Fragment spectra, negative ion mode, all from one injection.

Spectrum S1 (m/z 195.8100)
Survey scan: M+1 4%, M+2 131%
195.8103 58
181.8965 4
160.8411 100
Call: Likely inorganic or metal-containing ion. It comes off at 1.9 min. Collision energy 40.

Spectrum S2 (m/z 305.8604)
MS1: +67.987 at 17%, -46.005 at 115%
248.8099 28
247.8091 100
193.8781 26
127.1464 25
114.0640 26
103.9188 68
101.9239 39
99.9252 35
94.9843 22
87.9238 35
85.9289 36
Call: Likely inorganic or metal-containing ion. It comes off at 1.9 min. Collision energy 40.

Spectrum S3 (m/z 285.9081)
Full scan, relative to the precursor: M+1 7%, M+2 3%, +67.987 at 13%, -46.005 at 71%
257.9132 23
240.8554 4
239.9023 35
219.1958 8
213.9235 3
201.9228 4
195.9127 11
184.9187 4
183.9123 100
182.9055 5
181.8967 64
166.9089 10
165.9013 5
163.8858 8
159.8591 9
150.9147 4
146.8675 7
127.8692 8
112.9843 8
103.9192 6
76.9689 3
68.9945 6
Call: Likely inorganic or metal-containing ion. It comes off at 1.9 min. Collision energy 40.

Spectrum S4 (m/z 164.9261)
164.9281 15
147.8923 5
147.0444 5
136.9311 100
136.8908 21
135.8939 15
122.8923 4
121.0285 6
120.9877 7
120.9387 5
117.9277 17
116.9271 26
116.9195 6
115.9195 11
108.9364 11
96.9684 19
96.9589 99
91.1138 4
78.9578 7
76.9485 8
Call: Likely inorganic or metal-containing ion. The spectrum may be mixed. It comes off at 1.9 min. Collision energy 40.

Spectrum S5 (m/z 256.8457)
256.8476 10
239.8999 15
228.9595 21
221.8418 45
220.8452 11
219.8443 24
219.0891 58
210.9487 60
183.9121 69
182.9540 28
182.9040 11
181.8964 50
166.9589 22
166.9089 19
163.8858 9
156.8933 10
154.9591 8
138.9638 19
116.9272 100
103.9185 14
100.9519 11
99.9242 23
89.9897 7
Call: Likely inorganic or metal-containing ion. The spectrum may be mixed. It comes off at 1.9 min. Collision energy 40.

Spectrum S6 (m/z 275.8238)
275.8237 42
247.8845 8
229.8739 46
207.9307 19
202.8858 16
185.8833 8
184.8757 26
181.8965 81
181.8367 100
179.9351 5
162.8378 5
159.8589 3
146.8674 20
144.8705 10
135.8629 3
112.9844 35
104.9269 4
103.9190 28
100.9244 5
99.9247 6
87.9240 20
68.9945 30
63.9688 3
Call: Likely inorganic or metal-containing ion. The spectrum may be mixed. It comes off at 1.9 min. Collision energy 40.

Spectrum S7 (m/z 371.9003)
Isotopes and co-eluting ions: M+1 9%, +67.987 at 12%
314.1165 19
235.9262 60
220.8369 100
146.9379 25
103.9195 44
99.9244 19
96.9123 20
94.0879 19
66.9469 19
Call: Likely inorganic or metal-containing ion. It comes off at 1.9 min. Collision energy 40.

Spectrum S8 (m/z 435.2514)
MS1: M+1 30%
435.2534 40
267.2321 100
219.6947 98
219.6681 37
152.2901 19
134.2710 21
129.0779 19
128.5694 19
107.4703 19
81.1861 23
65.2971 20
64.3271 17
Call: Composition C21H40O7P-; not identified further. A better scan would help confirm this. Much of the strong signal is not assigned to this ion. It comes off at 1.9 min. Collision energy 40.

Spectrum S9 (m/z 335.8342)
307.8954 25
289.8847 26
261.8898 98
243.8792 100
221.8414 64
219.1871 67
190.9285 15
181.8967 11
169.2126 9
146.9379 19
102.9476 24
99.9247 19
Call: Likely inorganic or metal-containing ion. The spectrum may be mixed. It comes off at 1.9 min. Collision energy 40.

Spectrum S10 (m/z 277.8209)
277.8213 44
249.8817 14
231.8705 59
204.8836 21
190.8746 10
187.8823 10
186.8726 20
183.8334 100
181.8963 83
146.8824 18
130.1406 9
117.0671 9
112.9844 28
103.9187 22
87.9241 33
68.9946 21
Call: Likely inorganic or metal-containing ion. The spectrum may be mixed. It comes off at 1.9 min. Collision energy 40.

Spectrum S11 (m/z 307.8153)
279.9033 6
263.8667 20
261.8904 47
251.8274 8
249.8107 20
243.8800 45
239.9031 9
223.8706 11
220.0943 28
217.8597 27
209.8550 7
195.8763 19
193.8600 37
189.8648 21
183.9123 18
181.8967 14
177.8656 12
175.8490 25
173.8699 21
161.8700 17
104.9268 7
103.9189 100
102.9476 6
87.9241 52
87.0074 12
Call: Likely inorganic or metal-containing ion. The spectrum may be mixed. It comes off at 1.9 min. Collision energy 40.

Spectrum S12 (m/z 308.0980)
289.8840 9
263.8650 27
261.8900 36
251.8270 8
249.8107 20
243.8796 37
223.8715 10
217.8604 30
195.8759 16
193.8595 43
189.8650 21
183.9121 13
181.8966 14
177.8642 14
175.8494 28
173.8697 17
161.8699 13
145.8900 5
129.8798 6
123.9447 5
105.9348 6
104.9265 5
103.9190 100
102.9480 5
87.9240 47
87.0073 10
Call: Tentative composition C11H18NO9-. The call may need more than this one scan. Much of the strong signal is not assigned to this ion. The spectrum may be mixed. It comes off at 1.9 min. Collision energy 40.

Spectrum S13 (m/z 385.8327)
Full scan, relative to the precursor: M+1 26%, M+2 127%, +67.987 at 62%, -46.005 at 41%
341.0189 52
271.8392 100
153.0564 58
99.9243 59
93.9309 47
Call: Likely inorganic or metal-containing ion. It comes off at 1.9 min. Collision energy 40.

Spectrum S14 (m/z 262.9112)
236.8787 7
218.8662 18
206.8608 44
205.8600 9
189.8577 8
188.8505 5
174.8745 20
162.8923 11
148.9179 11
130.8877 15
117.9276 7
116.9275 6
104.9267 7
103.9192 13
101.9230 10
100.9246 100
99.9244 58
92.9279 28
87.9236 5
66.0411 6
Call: Likely inorganic or metal-containing ion. The spectrum may be mixed. It comes off at 1.9 min. Collision energy 40.

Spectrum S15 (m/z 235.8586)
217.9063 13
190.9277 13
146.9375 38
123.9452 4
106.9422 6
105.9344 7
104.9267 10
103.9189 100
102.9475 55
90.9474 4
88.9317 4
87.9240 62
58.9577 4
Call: Likely inorganic or metal-containing ion. The spectrum may be mixed. It comes off at 1.9 min. Collision energy 40.

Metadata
Source: Edwardsiella tarda
MS platform: Agilent 6470A
Run details: medium: M9 minimal medium; material: Bacterial cells; strain: ATCC 15947; time: 5 h; treatment: control (no arginine); chromatography: Normal phase; Agilent ZORBAX Eclipse Plus C18 (100 x 2.1 mm, 3.5 µm)
Data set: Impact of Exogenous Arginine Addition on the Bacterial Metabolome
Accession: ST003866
